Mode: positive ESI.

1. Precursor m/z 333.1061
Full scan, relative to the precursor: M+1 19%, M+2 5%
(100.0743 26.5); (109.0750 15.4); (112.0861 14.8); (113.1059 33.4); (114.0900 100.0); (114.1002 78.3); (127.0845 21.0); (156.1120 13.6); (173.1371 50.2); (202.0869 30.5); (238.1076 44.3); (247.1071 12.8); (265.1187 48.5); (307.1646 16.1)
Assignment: Neutral losses: C3H2O3 to 247.1071. Small ions: 113.1059 C6H13N2+, 109.0750 C6H9N2+. Retention 517 s. Energy setting: 24.

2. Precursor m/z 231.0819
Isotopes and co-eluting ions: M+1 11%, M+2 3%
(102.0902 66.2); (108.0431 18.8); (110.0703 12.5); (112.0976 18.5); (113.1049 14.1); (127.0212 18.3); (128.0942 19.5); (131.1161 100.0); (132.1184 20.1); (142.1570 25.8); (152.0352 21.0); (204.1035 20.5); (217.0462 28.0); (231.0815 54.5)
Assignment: Not annotated. Retention 517 s. Energy setting: 16.

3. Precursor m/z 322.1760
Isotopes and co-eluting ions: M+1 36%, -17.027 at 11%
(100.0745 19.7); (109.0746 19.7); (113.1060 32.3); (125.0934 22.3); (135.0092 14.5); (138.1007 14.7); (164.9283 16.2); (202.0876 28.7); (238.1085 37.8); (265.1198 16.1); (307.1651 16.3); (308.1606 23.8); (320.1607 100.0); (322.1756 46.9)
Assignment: Small ions: 138.1007 C7H12N3+, 113.1060 C6H13N2+, 109.0746 C6H9N2+. Retention 518 s. Energy setting: 23.

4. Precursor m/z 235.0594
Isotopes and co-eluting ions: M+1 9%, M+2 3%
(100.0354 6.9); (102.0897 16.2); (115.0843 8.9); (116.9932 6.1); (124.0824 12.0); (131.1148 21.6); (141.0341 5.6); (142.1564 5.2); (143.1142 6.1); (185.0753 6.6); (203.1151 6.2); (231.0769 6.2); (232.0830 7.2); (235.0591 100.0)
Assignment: Not annotated. Retention 520 s. Energy setting: 16.

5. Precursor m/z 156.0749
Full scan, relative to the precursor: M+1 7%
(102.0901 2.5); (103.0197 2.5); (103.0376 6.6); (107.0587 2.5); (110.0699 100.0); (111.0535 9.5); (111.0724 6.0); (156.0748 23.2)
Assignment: [M+H]+ of C6H9N3O2, probably histidine, NC(Cc1c[nH]cn1)C(=O)O. Likely class: Carboxylic acids and derivatives. Estimated probability 0.89. Retention 520 s. Energy setting: 10.
Ranked candidates for C6H9N3O2 [M+H]+: histidine, NC(Cc1c[nH]cn1)C(=O)O 0.89 | other 0.11
Peaks: 110.0699 C5H8N3+ histidine immonium | 111.0535 C5H7N2O+ | 156.0748 C6H10N3O2+ precursor

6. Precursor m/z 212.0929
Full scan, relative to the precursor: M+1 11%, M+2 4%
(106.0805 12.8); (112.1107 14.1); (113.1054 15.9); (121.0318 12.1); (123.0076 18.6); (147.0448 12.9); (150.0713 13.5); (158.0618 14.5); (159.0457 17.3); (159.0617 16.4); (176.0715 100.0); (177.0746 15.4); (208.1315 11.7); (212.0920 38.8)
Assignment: Neutral losses: 2 H2O to 176.0715, 3 H2O to 158.0618. Candidate ion formulas, none certain: C7H18NO4S+ 0.29. Retention 521 s. Energy setting: 14.5.

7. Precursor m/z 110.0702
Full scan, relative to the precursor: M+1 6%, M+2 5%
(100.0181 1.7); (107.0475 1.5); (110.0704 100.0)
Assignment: Ion formula C5H8N3+; adduct and structure open. Possibly formed in the source. Retention 521 s. Energy setting: 6.

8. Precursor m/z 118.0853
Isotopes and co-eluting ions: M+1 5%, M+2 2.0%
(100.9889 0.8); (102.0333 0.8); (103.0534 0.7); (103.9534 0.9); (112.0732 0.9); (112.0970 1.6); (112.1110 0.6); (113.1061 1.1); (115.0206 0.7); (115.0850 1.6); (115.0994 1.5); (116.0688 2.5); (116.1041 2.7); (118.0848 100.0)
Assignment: Best ion formula, uncertain: C5H12NO2+. Retention 521 s. Energy setting: 7.

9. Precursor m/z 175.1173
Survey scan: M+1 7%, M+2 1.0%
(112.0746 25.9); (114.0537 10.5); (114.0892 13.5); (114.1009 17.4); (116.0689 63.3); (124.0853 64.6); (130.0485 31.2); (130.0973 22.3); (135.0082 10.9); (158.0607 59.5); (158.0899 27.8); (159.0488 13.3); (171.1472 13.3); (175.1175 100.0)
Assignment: Best ion formula, uncertain: C6H15N4O2+. Retention 521 s. Energy setting: 12.

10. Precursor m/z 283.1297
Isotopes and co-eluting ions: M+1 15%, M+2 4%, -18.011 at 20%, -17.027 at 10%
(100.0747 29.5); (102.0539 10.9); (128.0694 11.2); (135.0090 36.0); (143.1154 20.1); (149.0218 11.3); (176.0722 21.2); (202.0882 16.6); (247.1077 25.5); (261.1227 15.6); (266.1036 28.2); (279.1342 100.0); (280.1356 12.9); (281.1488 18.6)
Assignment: Reads as metal adduct ion. Estimated probability 0.54. Retention 521 s. Energy setting: 20.

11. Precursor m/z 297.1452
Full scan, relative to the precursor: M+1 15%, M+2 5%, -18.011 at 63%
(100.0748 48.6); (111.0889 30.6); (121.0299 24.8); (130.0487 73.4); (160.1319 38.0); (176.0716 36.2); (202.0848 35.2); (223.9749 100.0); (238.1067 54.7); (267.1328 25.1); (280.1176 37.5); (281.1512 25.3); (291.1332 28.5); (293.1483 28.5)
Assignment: Neutral losses: NH3 to 280.1176. Small ions: 130.0487 C5H8NO3+. Retention 522 s. Energy setting: 21.

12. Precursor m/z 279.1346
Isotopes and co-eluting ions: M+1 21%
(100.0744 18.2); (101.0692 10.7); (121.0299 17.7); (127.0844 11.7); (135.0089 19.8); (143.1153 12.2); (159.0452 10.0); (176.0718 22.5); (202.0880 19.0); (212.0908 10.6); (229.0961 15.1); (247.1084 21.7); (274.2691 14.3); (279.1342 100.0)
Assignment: Neutral losses: CH4O to 247.1084. Small ions: 101.0692 C4H9N2O+. Retention 522 s. Energy setting: 20.

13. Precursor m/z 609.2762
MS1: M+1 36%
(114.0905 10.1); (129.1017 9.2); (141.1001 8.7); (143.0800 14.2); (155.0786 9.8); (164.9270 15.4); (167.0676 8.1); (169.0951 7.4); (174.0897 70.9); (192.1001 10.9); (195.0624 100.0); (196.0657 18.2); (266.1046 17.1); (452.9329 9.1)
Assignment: Ion formula C33H41N2O9+; adduct and structure open. This scan alone may not settle the call. Retention 524 s. Energy setting: 46.

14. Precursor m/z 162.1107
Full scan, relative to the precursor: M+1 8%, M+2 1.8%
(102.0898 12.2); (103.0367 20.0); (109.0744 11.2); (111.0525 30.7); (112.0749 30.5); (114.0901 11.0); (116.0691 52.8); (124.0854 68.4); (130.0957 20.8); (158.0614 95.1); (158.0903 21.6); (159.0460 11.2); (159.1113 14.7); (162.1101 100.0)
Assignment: Best ion formula, uncertain: C7H16NO3+. The call may need more than this one scan. Much of the strong signal is not assigned to this ion. Retention 525 s. Energy setting: 10.5.

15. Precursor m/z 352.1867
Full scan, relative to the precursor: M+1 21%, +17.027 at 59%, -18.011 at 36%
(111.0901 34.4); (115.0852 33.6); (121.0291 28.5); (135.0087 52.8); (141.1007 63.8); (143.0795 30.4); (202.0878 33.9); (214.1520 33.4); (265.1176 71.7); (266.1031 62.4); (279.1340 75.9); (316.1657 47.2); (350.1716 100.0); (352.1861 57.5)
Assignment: Neutral losses: 2 H2O to 316.1657. Small ions: 143.0795 C6H11N2O2+, 115.0852 C5H11N2O+, 111.0901 C6H11N2+. Retention 525 s. Energy setting: 26.

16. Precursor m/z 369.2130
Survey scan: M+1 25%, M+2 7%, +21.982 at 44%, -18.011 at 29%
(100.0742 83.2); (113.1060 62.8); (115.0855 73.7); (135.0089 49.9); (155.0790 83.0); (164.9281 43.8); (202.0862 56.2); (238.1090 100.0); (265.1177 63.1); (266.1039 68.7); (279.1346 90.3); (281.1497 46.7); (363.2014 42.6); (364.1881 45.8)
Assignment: Small ions: 115.0855 C5H11N2O+, 113.1060 C6H13N2+. Retention 527 s. Energy setting: 27.

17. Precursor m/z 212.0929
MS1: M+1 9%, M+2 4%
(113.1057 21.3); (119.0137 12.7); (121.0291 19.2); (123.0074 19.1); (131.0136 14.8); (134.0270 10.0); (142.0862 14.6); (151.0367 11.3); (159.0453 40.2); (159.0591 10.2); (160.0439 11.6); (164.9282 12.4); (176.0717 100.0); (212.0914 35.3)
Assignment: Neutral losses: 2 H2O to 176.0717, C3H9NO2 to 121.0291. Candidate ion formulas, none certain: C7H18NO4S+ 0.10. Retention 529 s. Energy setting: 14.5.

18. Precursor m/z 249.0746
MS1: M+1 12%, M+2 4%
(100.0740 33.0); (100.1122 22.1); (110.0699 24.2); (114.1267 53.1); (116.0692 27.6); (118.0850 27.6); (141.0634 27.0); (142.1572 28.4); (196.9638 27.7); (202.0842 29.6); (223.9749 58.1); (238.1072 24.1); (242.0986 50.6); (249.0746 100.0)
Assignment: Small ions: 118.0850 C5H12NO2+, 116.0692 C5H10NO2+, 110.0699 C5H8N3+, 100.1122 C6H14N+. Retention 529 s. Energy setting: 17.

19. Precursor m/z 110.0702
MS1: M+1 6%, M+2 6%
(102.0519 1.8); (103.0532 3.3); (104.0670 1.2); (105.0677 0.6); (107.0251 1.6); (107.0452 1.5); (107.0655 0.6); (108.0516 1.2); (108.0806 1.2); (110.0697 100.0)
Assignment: Ion formula C5H8N3+; adduct and structure open. Possibly formed in the source. Retention 529 s. Energy setting: 6.

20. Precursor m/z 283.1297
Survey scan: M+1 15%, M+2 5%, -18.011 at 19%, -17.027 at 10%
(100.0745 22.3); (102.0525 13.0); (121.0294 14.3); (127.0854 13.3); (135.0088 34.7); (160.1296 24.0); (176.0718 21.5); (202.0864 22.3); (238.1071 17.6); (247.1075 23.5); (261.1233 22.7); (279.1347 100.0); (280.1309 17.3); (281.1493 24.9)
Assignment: Reads as metal adduct ion. Estimated probability 0.54. Retention 529 s. Energy setting: 20.

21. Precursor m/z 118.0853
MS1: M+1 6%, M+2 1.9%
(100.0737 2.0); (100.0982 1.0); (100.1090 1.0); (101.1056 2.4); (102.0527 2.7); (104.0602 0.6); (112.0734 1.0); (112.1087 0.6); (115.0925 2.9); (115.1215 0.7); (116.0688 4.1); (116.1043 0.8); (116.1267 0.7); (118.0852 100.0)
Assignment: Ion formula C5H12NO2+; adduct and structure open. Retention 529 s. Energy setting: 7.

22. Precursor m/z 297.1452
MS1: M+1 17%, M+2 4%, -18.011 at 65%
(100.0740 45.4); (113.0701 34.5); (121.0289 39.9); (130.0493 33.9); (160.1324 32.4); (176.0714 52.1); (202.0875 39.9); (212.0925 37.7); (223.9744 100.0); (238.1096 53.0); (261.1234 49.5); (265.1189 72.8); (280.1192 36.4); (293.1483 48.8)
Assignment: Neutral losses: NH3 to 280.1192, CH4O to 265.1189, 2 H2O to 261.1234. Small ions: 160.1324 C8H18NO2+, 130.0493 C5H8NO3+, 113.0701 C5H9N2O+. Retention 530 s. Energy setting: 21.

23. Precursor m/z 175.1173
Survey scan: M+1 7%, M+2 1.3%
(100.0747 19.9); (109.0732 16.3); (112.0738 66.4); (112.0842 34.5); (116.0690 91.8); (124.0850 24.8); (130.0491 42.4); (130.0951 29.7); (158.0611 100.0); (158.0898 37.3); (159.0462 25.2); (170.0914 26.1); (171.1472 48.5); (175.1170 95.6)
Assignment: Best ion formula, uncertain: C6H15N4O2+. This scan alone may not settle the call. Retention 530 s. Energy setting: 12.

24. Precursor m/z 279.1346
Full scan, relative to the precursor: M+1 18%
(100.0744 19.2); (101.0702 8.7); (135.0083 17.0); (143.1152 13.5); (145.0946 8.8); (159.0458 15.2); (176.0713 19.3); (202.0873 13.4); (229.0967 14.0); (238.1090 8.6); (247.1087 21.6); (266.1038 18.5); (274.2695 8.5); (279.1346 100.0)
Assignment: Neutral losses: CH4O to 247.1087. Small ions: 101.0702 C4H9N2O+. Retention 530 s. Energy setting: 20.

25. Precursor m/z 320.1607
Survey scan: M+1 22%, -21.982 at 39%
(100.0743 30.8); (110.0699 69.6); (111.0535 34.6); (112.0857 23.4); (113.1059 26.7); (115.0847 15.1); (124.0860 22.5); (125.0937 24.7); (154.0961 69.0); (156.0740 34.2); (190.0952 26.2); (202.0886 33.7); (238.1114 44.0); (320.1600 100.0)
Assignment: Small ions: 154.0961 C7H12N3O+, 115.0847 C5H11N2O+, 113.1059 C6H13N2+, 112.0857 C5H10N3+, 111.0535 C5H7N2O+, 110.0699 C5H8N3+. Retention 533 s. Energy setting: 23.

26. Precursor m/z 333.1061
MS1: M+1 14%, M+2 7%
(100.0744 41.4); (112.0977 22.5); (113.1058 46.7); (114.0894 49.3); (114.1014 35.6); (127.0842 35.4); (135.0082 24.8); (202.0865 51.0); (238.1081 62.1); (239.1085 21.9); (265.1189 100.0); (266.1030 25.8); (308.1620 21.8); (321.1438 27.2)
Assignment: Small ions: 114.1014 C5H12N3+, 113.1058 C6H13N2+. Retention 534 s. Energy setting: 24.

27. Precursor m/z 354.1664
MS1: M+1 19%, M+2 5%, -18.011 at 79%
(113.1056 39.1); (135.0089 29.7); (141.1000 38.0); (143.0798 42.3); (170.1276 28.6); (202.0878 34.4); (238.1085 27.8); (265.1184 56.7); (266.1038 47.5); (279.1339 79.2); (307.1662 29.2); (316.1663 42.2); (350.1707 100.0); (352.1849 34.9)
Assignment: Neutral losses: C2H5NO2 to 279.1339. Small ions: 143.0798 C6H11N2O2+, 113.1056 C6H13N2+. Retention 534 s. Energy setting: 26.

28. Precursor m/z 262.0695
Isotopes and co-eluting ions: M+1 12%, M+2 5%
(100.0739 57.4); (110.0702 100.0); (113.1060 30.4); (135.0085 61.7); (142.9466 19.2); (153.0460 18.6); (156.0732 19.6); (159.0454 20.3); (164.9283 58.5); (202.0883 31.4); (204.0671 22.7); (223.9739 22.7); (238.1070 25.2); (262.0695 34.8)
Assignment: Small ions: 113.1060 C6H13N2+, 110.0702 C5H8N3+. Retention 534 s. Energy setting: 18.5.

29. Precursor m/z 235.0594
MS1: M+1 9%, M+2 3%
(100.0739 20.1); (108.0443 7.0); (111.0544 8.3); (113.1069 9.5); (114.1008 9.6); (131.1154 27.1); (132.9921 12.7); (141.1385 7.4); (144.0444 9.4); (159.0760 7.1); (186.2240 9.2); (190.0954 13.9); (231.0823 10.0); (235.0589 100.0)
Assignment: Small ions: 114.1008 C5H12N3+, 111.0544 C5H7N2O+. Retention 537 s. Energy setting: 16.

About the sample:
Sample origin: Homo sapiens
MS platform: Agilent 6550 QTOF
Method: HILIC positive mode
Material: follicular fluid
Clinical group: unexplained infertility
Sample: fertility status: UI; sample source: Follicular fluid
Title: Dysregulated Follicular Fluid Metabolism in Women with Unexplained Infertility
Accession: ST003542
